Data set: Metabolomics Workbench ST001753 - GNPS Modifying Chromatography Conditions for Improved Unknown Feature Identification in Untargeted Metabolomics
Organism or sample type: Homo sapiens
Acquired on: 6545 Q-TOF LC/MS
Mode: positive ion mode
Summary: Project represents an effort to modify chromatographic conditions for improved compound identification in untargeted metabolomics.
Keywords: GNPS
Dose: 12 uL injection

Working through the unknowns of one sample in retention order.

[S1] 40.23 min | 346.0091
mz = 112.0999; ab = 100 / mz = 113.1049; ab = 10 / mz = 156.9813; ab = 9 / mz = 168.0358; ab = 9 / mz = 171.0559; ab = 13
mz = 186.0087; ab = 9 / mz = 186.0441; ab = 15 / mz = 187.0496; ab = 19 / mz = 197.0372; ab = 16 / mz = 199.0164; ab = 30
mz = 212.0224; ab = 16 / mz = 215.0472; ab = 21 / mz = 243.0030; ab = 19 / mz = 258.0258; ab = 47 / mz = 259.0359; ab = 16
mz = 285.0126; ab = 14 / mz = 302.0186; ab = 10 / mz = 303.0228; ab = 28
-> Losses from the precursor: CO2 to 302.0186.

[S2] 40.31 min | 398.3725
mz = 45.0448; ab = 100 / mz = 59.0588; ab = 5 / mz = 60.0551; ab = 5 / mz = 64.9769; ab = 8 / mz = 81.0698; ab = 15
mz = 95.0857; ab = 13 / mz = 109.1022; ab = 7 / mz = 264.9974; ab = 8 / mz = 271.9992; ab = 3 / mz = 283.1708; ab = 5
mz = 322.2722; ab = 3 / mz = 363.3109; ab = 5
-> Formula candidates: C23H48N3O2+, score 0.53. Top candidate: [M+H]+ of C23H47N3O2. Assuming C23H48N3O2+: main product ions: 109.1022 C8H13+, 95.0857 C7H11+, 81.0698 C6H9+.

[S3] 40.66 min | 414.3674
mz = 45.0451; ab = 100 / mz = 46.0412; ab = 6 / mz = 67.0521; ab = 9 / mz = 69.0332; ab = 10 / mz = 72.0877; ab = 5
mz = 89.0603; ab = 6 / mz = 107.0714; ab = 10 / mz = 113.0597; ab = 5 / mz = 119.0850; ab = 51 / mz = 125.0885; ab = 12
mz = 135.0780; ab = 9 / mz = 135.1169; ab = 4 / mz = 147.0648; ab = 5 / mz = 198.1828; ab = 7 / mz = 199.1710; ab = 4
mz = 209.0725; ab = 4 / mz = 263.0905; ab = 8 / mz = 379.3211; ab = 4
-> By mass alone: 119.0850 C9H11+, 89.0603 C4H9O2+. Formula candidates: C23H48N3O3+, score 0.32.

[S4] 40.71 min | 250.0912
mz = 44.0505; ab = 49; ion = C2H6N+ / mz = 60.0447; ab = 27; ion = C2H6NO+ / mz = 61.0270; ab = 31 / mz = 72.0433; ab = 34; ion = C3H6NO+ / mz = 84.0442; ab = 47; ion = C4H6NO+
mz = 88.0394; ab = 64; ion = C3H6NO2+ / mz = 97.0293; ab = 100; ion = C5H5O2+ / mz = 106.0492; ab = 53; ion = C3H8NO3+ / mz = 112.0394; ab = 23; ion = C5H6NO2+ / mz = 115.0395; ab = 37; ion = C5H7O3+
mz = 142.0472; ab = 36 / mz = 143.0558; ab = 44 / mz = 156.0639; ab = 47 / mz = 162.1252; ab = 49 / mz = 172.0568; ab = 40
mz = 186.0721; ab = 28 / mz = 204.1353; ab = 26 / mz = 211.0477; ab = 42
-> Best ion formula, uncertain: C9H16NO7+.

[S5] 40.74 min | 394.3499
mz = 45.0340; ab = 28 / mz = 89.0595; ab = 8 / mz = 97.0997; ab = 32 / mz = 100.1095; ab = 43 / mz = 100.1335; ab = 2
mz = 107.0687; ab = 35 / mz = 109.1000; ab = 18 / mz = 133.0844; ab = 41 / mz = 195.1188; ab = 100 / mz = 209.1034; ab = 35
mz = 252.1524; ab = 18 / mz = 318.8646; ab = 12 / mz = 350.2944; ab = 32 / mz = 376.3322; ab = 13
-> Best ion formula, uncertain: C21H48NO5+. The call may need more than this one scan. Much of the strong signal is not assigned to this ion.

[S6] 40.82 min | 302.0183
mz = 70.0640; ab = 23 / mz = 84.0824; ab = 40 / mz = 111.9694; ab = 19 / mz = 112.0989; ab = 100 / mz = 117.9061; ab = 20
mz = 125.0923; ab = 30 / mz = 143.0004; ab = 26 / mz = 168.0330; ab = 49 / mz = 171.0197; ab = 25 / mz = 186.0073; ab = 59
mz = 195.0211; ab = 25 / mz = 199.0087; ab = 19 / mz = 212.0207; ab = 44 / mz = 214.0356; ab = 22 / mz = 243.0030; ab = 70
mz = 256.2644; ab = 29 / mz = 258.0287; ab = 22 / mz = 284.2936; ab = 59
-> Losses from the precursor: CO2 to 258.0287. By mass alone: 70.0640 C4H8N+. Possible markers: 70.0640 (proline immonium).

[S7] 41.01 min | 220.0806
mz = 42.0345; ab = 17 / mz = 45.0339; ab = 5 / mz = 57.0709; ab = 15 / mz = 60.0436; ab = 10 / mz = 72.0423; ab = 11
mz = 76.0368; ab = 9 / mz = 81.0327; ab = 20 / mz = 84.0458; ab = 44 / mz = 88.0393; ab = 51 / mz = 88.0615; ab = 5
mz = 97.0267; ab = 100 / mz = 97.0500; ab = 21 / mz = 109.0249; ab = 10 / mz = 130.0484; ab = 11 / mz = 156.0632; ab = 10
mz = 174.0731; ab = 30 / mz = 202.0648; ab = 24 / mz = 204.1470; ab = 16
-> Ion C8H14NO6+, likely [M+H]+ of C8H13NO6; structure open.

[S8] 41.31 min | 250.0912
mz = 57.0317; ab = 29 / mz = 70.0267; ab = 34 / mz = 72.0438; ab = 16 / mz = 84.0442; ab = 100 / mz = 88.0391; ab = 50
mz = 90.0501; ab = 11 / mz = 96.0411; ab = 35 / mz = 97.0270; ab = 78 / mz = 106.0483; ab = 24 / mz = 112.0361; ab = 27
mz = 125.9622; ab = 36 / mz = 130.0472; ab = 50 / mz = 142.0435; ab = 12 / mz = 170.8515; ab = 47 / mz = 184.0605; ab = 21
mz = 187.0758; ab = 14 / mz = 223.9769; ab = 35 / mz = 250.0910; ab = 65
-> Ion formula C9H16NO7+; adduct and structure open. This scan alone may not settle the call.

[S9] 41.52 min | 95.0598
mz = 41.0388; ab = 36; ion = C3H5+ loss of C2H2N2 / mz = 41.0614; ab = 2 / mz = 53.0211; ab = 3 / mz = 54.0346; ab = 20; ion = C3H4N+ loss of C2H3N / mz = 54.0636; ab = 1
mz = 55.0295; ab = 10; ion = C2H3N2+ loss of C3H4 / mz = 55.0533; ab = 19; ion = C4H7+ loss of CN2 / mz = 55.0767; ab = 1 / mz = 65.0377; ab = 10 / mz = 67.0538; ab = 21
mz = 68.0495; ab = 20; ion = C4H6N+ loss of HCN / mz = 80.0388; ab = 11 / mz = 93.0439; ab = 5 / mz = 95.0607; ab = 100; ion = precursor
-> Ion formula C5H7N2+; adduct and structure open. This scan alone may not settle the call.

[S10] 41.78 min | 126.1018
mz = 42.0333; ab = 12; ion = C2H4N+ loss of C4H8N2 / mz = 44.0492; ab = 11; ion = C2H6N+ loss of C4H6N2 / mz = 44.0633; ab = 2 / mz = 55.0550; ab = 20; ion = C4H7+ loss of C2H5N3 / mz = 66.0344; ab = 32; ion = C4H4N+ loss of C2H8N2
mz = 68.0499; ab = 37; ion = C4H6N+ loss of C2H6N2 / mz = 85.0475; ab = 37 / mz = 95.0593; ab = 24; ion = C5H7N2+ loss of CH5N / mz = 96.0685; ab = 73 / mz = 97.0744; ab = 59
mz = 97.1101; ab = 3 / mz = 98.0788; ab = 13 / mz = 109.0756; ab = 100; ion = C6H9N2+ loss of NH3 / mz = 126.1017; ab = 50; ion = precursor
-> Tentatively 3-methylhistamine, Cn1cncc1CCN (C6H11N3, [M+H]+). Class: Azoles.
Ranked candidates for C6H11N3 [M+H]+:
  0.54 3-methylhistamine, Cn1cncc1CCN
  0.05 1-Methylhistamine, Cn1cnc(CCN)c1
  0.41 not listed

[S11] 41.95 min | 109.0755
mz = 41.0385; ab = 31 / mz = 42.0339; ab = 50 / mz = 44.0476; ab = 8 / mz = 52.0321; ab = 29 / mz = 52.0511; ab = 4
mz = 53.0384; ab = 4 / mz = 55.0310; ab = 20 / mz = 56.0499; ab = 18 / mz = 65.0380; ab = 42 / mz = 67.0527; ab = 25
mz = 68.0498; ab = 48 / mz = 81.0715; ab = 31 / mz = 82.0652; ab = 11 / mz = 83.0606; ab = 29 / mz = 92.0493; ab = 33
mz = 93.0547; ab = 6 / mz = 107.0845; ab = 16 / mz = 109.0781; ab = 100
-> Losses from the precursor: NH3 to 92.0493, HCN to 82.0652. Formula candidates: C6H9N2+, score 0.77. Top candidate: [M+H]+ of C6H8N2. Assuming C6H9N2+: main product ions: 92.0493 C6H6N+, 83.0606 C4H7N2+, 82.0652 C5H8N+, 68.0498 C4H6N+, 65.0380 C5H5+, 56.0499 C3H6N+, 42.0339 C2H4N+, 41.0385 C3H5+.

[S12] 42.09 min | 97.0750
mz = 41.0259; ab = 10 / mz = 42.0347; ab = 14; ion = C2H4N+ loss of C3H5N / mz = 56.0497; ab = 28; ion = C3H6N+ loss of C2H3N / mz = 68.0486; ab = 10; ion = C4H6N+ loss of CH3N / mz = 82.0459; ab = 11
mz = 95.0222; ab = 12 / mz = 95.0513; ab = 1 / mz = 97.0763; ab = 100; ion = precursor
-> Ion formula C5H9N2+; adduct and structure open. This scan alone may not settle the call.

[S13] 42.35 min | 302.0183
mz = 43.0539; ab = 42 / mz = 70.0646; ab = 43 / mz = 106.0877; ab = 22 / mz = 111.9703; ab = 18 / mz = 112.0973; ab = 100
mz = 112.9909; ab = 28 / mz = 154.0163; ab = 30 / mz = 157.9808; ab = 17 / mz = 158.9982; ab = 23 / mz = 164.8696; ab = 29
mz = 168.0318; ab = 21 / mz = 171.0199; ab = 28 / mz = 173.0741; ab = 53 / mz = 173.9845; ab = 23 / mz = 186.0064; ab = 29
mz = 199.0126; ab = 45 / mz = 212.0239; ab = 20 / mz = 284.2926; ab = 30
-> By mass alone: 70.0646 C4H8N+, 43.0539 C3H7+. Possible markers: 70.0646 (proline immonium).

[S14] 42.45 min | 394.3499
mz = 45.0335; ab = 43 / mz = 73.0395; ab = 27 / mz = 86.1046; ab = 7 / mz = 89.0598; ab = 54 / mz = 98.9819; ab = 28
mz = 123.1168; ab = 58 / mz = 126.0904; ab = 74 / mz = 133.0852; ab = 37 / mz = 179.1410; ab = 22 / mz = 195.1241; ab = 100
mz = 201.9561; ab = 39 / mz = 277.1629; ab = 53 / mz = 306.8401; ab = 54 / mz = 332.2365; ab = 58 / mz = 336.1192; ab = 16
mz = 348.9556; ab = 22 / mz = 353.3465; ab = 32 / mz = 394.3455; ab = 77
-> By mass alone: 123.1168 C9H15+, 89.0598 C4H9O2+, 73.0395 C2H5N2O+, 45.0335 C2H5O+. Possible markers: 89.0598 (polyethylene glycol unit).

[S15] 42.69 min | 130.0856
mz = 41.0385; ab = 39; ion = C3H5+ loss of C3H7NO2 / mz = 41.0626; ab = 2 / mz = 43.0548; ab = 13; ion = C3H7+ loss of C3H5NO2 / mz = 55.0540; ab = 4; ion = C4H7+ loss of C2H5NO2 / mz = 56.0494; ab = 39; ion = C3H6N+ loss of C3H6O2
mz = 56.0774; ab = 1 / mz = 57.0707; ab = 20; ion = C4H9+ loss of C2H3NO2 / mz = 74.0254; ab = 5 / mz = 84.0436; ab = 44; ion = C4H6NO+ loss of C2H6O / mz = 84.0809; ab = 100; ion = C5H10N+ loss of CH2O2
mz = 84.1155; ab = 2 / mz = 85.0791; ab = 12
-> Tentatively Pipecolic acid, O=C(O)C1CCCCN1 (C6H11NO2, [M+H]+).
Ranked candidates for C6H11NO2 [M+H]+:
  0.58 Pipecolic acid, O=C(O)C1CCCCN1
  0.42 not listed

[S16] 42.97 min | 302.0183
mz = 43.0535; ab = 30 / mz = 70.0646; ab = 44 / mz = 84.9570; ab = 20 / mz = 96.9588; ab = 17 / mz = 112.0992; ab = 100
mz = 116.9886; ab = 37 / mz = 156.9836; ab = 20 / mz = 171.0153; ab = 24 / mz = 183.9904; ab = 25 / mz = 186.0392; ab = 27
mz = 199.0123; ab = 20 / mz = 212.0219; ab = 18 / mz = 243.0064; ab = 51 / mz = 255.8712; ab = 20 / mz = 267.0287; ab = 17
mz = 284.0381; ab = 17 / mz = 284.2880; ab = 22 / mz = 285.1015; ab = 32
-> By mass alone: 70.0646 C4H8N+, 43.0535 C3H7+. Possible markers: 70.0646 (proline immonium).

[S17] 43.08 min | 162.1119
mz = 43.0183; ab = 28; ion = C2H3O+ / mz = 57.0334; ab = 50; ion = C3H5O+ / mz = 60.0813; ab = 63; ion = C3H10N+ / mz = 70.0656; ab = 22; ion = C4H8N+ loss of C3H8O3 / mz = 70.0897; ab = 2
mz = 84.0775; ab = 5 / mz = 85.0290; ab = 71; ion = C4H5O2+ loss of C3H11NO / mz = 85.0616; ab = 49 / mz = 85.0838; ab = 100 / mz = 85.1167; ab = 2
mz = 100.1109; ab = 17; ion = C6H14N+ loss of CH2O3 / mz = 102.0901; ab = 9; ion = C5H12NO+ loss of C2H4O2 / mz = 103.0384; ab = 54; ion = C4H7O3+ loss of C3H9N / mz = 103.0797; ab = 1 / mz = 145.0356; ab = 17
mz = 162.1109; ab = 47; ion = precursor
-> Ion formula C7H16NO3+; adduct and structure open.

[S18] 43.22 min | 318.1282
mz = 56.0497; ab = 49; ion = C3H6N+ / mz = 81.0323; ab = 59 / mz = 95.0594; ab = 66; ion = C5H7N2+ / mz = 109.0631; ab = 52; ion = C5H7N3+• / mz = 110.0715; ab = 28; ion = C5H8N3+
mz = 111.0536; ab = 27 / mz = 112.0877; ab = 30; ion = C5H10N3+ / mz = 124.0859; ab = 32; ion = C6H10N3+ / mz = 152.0763; ab = 27 / mz = 156.0734; ab = 25
mz = 161.0691; ab = 26 / mz = 190.0967; ab = 100; ion = C10H12N3O+ / mz = 220.1058; ab = 63 / mz = 238.1175; ab = 92; ion = C11H16N3O3+ loss of CH4O4 / mz = 256.1261; ab = 80
mz = 270.2779; ab = 42 / mz = 272.0573; ab = 30 / mz = 282.1041; ab = 36
-> Best ion formula, uncertain: C12H20N3O7+. Class: Carboxylic acids and derivatives.
Ranked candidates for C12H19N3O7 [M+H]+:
  0.38 <small>D</small>-Fructose-<small>L</small>-histidine, O=C(O)C(Cc1cnc[nH]1)NCC(=O)C(O)C(O)C(O)CO
  0.62 not listed

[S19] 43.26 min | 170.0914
mz = 42.0083; ab = 4 / mz = 55.0539; ab = 22; ion = C4H7+ / mz = 69.0685; ab = 5 / mz = 93.9736; ab = 29 / mz = 95.0586; ab = 49
mz = 96.0681; ab = 100 / mz = 96.1085; ab = 2 / mz = 97.0734; ab = 18 / mz = 109.0738; ab = 12 / mz = 124.0867; ab = 8; ion = C6H10N3+ loss of CH2O2
mz = 125.0719; ab = 5; ion = C6H9N2O+ loss of CH3NO / mz = 153.0648; ab = 20; ion = C7H9N2O2+ loss of NH3
-> Likely 3-methylhistidine, Cn1cncc1CC(N)C(=O)O (C7H11N3O2, [M+H]+).
Ranked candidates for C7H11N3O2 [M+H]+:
  0.72 3-methylhistidine, Cn1cncc1CC(N)C(=O)O
  0.05 1-Methyl-L-histidine, Cn1cnc(CC(N)C(=O)O)c1
  0.23 not listed

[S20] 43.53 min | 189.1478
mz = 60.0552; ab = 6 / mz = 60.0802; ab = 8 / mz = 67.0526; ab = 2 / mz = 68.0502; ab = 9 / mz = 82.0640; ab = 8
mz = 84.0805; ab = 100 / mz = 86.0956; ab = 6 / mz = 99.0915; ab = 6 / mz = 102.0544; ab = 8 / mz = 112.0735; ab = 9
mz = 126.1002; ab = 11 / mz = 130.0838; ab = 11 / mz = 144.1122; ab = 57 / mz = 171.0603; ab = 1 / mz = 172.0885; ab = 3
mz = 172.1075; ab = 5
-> By mass alone: 144.1122 C6H14N3O+.

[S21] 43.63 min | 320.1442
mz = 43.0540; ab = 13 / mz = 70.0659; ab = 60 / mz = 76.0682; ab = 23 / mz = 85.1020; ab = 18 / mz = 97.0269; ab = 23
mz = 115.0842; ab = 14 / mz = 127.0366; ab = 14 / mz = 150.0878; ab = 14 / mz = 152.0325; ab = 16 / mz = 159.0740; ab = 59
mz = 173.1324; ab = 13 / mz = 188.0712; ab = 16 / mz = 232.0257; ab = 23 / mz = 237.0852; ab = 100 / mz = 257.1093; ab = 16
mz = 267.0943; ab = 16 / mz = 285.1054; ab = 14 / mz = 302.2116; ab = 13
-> Best ion formula, uncertain: C12H22N3O7+. This scan alone may not settle the call.

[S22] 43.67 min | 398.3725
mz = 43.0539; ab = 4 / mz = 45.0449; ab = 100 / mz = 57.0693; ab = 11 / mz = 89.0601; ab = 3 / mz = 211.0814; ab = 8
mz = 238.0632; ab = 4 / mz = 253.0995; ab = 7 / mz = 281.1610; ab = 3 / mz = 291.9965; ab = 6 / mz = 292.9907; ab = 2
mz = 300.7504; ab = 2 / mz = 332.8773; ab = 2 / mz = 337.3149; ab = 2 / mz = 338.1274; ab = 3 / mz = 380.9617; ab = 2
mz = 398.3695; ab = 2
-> By mass alone: 57.0693 C4H9+. Formula candidates: C23H48N3O2+, score 0.30.

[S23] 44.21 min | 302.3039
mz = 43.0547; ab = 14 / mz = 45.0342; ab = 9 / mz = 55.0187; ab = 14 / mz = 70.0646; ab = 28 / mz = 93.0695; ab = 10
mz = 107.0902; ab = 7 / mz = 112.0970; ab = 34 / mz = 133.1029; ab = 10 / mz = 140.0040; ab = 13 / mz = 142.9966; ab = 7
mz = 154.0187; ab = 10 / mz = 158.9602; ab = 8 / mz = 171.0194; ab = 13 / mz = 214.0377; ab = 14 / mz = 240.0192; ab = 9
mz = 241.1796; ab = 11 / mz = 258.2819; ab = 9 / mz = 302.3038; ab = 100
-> Best ion formula, uncertain: C18H40NO2+.

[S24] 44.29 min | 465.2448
mz = 84.0813; ab = 9; ion = C5H10N+ / mz = 120.0794; ab = 36 / mz = 144.0768; ab = 25; ion = C5H10N3O2+ / mz = 157.0946; ab = 5 / mz = 157.8153; ab = 6
mz = 172.0730; ab = 9 / mz = 260.0952; ab = 7 / mz = 267.1475; ab = 10 / mz = 294.1770; ab = 5; ion = C10H24N5O5+ / mz = 303.0939; ab = 6; ion = C13H13N5O4+•
mz = 319.1415; ab = 22 / mz = 329.1903; ab = 6; ion = C13H25N6O4+ / mz = 351.1977; ab = 8; ion = C12H27N6O6+ / mz = 367.9869; ab = 5 / mz = 390.2409; ab = 5
mz = 448.2154; ab = 15; ion = C21H30N5O6+ loss of NH3 / mz = 449.2096; ab = 10 / mz = 465.2437; ab = 100; ion = precursor
-> Ion C21H33N6O6+, likely [M+H]+ of C21H32N6O6; structure open. Class: Polypeptides. This scan alone may not settle the call.
Ranked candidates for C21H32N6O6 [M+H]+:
  0.17 NCCCCC(NC(=O)C(Cc1ccccc1)NC(=O)CNC(=O)C(N)CC(N)=O)C(=O)O (in silico)
  0.83 not listed

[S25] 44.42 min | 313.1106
mz = 45.0451; ab = 4 / mz = 91.0561; ab = 11 / mz = 123.0511; ab = 13 / mz = 124.0445; ab = 3 / mz = 165.0737; ab = 3; ion = C5H10N4NaO+
mz = 166.8851; ab = 4 / mz = 181.0793; ab = 5 / mz = 182.0392; ab = 5; ion = C3H8N3O6+ / mz = 183.0603; ab = 4; ion = C4H11N2O6+ / mz = 195.0735; ab = 8
mz = 209.1022; ab = 10 / mz = 223.1165; ab = 3; ion = C8H16N4NaO2+ loss of C2H2O4 / mz = 224.1004; ab = 4; ion = C8H15N3NaO3+ loss of C2H3NO3 / mz = 254.8658; ab = 8 / mz = 255.1080; ab = 20; ion = C10H15N4O4+ loss of H3NaO2
mz = 269.2110; ab = 5 / mz = 271.1589; ab = 4 / mz = 313.1106; ab = 100; ion = precursor
-> Best ion formula, uncertain: C10H18N4NaO6+. This scan alone may not settle the call.
